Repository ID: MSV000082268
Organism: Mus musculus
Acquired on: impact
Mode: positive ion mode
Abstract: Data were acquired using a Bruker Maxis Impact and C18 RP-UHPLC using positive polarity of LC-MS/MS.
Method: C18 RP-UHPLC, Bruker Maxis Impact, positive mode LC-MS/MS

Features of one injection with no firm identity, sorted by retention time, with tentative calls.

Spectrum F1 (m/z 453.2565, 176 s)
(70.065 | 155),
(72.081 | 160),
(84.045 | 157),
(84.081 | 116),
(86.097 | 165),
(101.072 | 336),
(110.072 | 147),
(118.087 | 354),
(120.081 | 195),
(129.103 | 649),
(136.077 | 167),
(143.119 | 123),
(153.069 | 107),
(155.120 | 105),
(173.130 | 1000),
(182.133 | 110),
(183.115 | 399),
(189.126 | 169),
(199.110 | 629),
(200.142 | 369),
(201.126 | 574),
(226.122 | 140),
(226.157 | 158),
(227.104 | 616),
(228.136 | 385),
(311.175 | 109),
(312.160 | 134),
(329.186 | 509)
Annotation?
Fragments with one fitting formula: 86.097 C5H12N+, 84.081 C5H10N+, 72.081 C4H10N+, 70.065 C4H8N+. Often a marker: 86.097 (leucine or isoleucine immonium), 70.065 (proline immonium); isomers are possible.

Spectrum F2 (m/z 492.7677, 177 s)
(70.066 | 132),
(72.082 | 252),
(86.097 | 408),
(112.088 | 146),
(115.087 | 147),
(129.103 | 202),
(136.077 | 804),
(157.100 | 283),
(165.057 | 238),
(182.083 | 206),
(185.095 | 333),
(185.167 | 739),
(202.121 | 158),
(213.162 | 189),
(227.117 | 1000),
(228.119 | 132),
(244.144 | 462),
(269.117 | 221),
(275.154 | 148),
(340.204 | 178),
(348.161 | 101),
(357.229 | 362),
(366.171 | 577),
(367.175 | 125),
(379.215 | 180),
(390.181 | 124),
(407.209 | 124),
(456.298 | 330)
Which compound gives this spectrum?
Fragments with one fitting formula: 157.100 C12H13+, 70.066 C4H8N+.

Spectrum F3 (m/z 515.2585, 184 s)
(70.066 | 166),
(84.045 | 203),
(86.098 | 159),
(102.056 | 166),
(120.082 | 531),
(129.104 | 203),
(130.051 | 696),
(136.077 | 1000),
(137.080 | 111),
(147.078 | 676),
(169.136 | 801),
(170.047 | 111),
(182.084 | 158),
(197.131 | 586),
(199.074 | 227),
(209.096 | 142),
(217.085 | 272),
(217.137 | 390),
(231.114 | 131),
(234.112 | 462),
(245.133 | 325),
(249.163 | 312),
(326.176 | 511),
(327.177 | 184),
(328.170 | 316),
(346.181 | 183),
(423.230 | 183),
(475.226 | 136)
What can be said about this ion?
Ion C28H36N4NaO4+, likely [M+Na]+ of C28H36N4O4; structure open. Another ion of the same compound would help confirm this.
Peak formulas, by exact mass: 197.131 C15H17+; 199.074 C13H11O2+; 209.096 C15H13O+; 217.085 C13H13O3+; 231.114 C18H15+; 234.112 C13H16NO3+; 249.163 C19H21+; 423.230 C22H32N4NaO3+

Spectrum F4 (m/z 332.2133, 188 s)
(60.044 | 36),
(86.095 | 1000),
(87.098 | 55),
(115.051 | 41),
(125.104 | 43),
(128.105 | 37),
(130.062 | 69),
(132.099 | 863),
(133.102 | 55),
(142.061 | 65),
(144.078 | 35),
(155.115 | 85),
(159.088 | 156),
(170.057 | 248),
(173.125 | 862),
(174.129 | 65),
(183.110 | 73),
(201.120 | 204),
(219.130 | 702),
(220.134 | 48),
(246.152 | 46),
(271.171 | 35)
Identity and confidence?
Ion C15H30N3O5+, likely [M+H]+ of C15H29N3O5; structure open. This scan alone may not settle the call.
Peak formulas, by exact mass: 86.095 C5H12N+; 155.115 C8H15N2O+; 170.057 C11H8NO+; 183.110 C9H15N2O2+; 219.130 C9H19N2O4+
Possible structures for C15H29N3O5 [M+H]+ (probability): Ile-Ser-Ile, CCC(C)C(N)C(=O)NC(CO)C(=O)NC(C(=O)O)C(C)CC, p=10%; Leu-Ser-Leu, CC(C)CC(N)C(=O)NC(CO)C(=O)NC(CC(C)C)C(=O)O, p=5%; Ile-Ser-Leu, CCC(C)C(N)C(=O)NC(CO)C(=O)NC(CC(C)C)C(=O)O, p=4%; Leu-Ser-Ile, CCC(C)C(NC(=O)C(CO)NC(=O)C(N)CC(C)C)C(=O)O, p=4%; other, p=77%

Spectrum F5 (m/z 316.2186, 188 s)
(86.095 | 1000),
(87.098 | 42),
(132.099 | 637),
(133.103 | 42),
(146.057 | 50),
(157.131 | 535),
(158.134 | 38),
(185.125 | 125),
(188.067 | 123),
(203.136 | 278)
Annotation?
Ion C15H30N3O4+, likely [M+H]+ of C15H29N3O4; structure open.
Peak formulas, by exact mass: 86.095 C5H12N+; 132.099 C6H14NO2+; 146.057 C9H8NO+; 203.136 C9H19N2O3+

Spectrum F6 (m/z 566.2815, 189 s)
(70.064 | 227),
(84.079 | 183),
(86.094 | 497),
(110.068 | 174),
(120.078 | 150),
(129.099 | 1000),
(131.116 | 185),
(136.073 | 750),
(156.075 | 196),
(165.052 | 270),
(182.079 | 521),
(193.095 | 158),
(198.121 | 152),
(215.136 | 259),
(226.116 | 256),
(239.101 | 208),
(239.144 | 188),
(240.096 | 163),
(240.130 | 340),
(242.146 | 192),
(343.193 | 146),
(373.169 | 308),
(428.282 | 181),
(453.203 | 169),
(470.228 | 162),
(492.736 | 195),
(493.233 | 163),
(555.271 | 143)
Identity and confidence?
Fragments with one fitting formula: 84.079 C5H10N+, 70.064 C4H8N+. Often a marker: 84.079 (lysine or pipecolate immonium), 70.064 (proline immonium); isomers are possible.

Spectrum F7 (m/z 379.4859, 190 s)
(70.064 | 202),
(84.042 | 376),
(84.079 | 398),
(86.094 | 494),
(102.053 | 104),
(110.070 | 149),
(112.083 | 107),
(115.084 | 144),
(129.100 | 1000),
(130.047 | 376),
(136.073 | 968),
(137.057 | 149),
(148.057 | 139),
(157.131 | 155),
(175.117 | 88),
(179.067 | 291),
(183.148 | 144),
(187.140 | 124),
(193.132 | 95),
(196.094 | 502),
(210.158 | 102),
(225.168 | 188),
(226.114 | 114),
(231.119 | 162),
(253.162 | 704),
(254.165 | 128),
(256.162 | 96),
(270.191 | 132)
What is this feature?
Fragments with one fitting formula: 102.053 C4H8NO2+, 86.094 C5H12N+, 84.079 C5H10N+, 70.064 C4H8N+. Often a marker: 86.094 (leucine or isoleucine immonium), 84.079 (lysine or pipecolate immonium), 70.064 (proline immonium); isomers are possible.

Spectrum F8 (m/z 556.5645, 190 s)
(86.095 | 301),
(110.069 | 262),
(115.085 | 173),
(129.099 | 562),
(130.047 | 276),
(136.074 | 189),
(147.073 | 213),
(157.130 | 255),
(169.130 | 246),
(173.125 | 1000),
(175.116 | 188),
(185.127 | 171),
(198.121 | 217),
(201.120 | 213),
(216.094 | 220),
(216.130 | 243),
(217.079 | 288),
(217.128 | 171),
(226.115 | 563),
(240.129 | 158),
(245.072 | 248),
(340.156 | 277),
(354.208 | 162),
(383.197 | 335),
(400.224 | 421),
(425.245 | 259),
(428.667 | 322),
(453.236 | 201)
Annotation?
Fragments with one fitting formula: 115.085 C5H11N2O+, 86.095 C5H12N+. Often a marker: 86.095 (leucine or isoleucine immonium); isomers are possible.

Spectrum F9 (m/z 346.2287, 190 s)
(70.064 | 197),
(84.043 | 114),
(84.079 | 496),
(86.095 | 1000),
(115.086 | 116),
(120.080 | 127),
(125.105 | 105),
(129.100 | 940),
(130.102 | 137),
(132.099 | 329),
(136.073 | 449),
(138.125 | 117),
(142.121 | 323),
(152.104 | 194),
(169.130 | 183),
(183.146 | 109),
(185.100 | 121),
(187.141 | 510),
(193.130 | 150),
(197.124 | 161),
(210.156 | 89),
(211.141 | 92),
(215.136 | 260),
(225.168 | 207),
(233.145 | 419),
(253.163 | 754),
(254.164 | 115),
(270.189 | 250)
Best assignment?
Ion C16H32N3O5+, likely [M+H]+ of C16H31N3O5; structure open. Class: Polypeptides. This scan alone may not settle the call.
Peak formulas, by exact mass: 70.064 C4H8N+; 84.043 C4H6NO+; 84.079 C5H10N+; 86.095 C5H12N+; 115.086 C5H11N2O+; 138.125 C9H16N+; 142.121 C8H16NO+; 183.146 C10H19N2O+; 211.141 C11H19N2O2+; 215.136 C10H19N2O3+

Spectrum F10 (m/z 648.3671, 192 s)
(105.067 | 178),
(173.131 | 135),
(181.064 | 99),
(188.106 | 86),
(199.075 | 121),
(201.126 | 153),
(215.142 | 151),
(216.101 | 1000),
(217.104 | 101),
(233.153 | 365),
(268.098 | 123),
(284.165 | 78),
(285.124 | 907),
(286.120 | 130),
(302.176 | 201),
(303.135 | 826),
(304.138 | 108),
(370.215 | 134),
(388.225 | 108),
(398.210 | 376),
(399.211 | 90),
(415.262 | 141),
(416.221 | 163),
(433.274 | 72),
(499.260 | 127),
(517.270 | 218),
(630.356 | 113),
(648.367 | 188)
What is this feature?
Precursor loses H2O to 630.356. Fragments with one fitting formula: 173.131 C13H17+.

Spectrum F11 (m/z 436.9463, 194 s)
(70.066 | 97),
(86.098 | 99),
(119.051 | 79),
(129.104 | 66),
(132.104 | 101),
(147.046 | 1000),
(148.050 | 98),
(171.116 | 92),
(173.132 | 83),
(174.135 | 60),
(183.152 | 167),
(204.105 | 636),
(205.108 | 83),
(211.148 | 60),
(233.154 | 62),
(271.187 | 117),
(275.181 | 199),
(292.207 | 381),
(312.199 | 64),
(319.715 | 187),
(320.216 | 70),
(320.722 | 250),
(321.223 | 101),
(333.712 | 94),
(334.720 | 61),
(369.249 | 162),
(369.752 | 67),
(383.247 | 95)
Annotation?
Fragments with one fitting formula: 173.132 C13H17+, 171.116 C13H15+.

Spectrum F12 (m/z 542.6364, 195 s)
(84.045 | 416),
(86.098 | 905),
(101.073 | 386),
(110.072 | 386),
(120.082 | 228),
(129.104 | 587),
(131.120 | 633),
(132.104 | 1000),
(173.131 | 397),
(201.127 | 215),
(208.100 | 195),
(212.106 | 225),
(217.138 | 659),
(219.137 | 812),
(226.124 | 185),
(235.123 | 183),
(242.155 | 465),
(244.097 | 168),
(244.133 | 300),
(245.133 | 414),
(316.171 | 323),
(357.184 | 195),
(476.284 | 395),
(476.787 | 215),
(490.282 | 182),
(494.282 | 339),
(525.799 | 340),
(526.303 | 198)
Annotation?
Fragments with one fitting formula: 173.131 C13H17+, 84.045 C4H6NO+. Often a marker: 84.045 (glutamate or glutamine fragment); isomers are possible.

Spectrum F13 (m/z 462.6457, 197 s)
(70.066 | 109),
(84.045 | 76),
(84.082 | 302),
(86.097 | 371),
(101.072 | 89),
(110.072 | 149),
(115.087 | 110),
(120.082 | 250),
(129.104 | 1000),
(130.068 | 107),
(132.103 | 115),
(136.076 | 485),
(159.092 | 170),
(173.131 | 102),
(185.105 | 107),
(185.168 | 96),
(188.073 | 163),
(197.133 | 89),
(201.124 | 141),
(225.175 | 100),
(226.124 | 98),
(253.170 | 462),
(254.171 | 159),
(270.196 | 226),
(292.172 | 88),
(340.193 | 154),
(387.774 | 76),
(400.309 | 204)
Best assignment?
Fragments with one fitting formula: 173.131 C13H17+, 115.087 C5H11N2O+, 86.097 C5H12N+. Often a marker: 86.097 (leucine or isoleucine immonium); isomers are possible.

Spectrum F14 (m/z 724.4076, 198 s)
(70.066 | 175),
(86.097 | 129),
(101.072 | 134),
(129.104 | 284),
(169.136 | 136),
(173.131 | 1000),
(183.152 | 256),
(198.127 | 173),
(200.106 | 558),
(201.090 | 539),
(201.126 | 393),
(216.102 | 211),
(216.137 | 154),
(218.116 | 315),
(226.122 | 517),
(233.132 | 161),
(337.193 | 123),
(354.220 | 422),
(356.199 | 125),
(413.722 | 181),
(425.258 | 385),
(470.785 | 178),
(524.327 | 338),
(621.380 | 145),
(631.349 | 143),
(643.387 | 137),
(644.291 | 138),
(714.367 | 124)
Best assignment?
Ranked ion formulas (unconfirmed): C34H62NO15+ (score 0.17, explains 79%).

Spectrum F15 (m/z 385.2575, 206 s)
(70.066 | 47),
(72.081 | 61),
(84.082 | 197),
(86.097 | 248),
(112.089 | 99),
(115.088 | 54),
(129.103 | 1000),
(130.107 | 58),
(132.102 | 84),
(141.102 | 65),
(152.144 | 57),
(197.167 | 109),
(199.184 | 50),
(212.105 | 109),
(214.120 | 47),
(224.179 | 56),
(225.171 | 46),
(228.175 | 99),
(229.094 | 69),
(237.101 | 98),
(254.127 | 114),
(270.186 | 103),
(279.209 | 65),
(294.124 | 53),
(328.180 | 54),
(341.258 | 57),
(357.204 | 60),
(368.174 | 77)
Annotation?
Fragments with one fitting formula: 141.102 C7H13N2O+, 86.097 C5H12N+, 72.081 C4H10N+. Often a marker: 86.097 (leucine or isoleucine immonium); isomers are possible.

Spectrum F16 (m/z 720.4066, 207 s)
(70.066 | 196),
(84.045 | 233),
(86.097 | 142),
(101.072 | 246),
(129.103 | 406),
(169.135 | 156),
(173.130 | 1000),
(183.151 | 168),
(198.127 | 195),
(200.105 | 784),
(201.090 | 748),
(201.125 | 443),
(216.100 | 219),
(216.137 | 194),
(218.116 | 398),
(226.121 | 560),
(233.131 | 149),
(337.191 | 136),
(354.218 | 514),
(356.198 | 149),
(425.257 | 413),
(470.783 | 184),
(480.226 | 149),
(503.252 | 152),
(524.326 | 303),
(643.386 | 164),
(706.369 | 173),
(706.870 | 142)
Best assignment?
Fragments with one fitting formula: 84.045 C4H6NO+. Often a marker: 84.045 (glutamate or glutamine fragment); isomers are possible. Ranked ion formulas (unconfirmed): C42H58NO9+ (score 0.11, explains 73%).

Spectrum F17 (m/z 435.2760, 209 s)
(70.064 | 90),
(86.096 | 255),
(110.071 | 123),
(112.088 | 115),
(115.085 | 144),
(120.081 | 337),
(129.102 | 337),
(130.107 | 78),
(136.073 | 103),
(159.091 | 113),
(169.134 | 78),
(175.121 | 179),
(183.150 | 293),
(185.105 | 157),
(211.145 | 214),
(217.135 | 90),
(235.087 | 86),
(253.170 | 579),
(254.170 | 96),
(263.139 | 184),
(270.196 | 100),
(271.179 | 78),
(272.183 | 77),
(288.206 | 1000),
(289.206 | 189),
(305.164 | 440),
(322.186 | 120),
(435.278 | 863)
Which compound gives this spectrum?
Fragments with one fitting formula: 115.085 C5H11N2O+, 86.096 C5H12N+, 70.064 C4H8N+. Often a marker: 86.096 (leucine or isoleucine immonium); isomers are possible.

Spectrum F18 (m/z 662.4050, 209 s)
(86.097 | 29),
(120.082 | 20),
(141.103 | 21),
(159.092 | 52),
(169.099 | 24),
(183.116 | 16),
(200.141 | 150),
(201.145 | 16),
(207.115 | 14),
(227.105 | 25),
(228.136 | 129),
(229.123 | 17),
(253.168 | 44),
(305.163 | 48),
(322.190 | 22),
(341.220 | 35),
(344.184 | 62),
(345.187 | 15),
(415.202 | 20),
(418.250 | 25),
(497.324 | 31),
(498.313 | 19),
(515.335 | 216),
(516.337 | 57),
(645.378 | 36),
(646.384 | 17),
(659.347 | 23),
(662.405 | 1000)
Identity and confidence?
Precursor loses NH3 to 645.378. Fragments with one fitting formula: 86.097 C5H12N+.

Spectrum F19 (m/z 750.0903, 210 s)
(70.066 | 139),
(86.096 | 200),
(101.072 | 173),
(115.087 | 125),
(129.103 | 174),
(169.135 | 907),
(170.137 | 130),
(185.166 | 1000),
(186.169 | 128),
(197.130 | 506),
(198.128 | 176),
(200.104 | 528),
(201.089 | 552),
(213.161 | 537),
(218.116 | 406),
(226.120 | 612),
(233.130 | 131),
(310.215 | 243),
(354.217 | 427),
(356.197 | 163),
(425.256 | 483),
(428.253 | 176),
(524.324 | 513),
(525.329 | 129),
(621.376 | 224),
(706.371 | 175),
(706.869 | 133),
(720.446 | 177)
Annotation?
Fragments with one fitting formula: 115.087 C5H11N2O+, 86.096 C5H12N+, 70.066 C4H8N+. Often a marker: 86.096 (leucine or isoleucine immonium); isomers are possible.
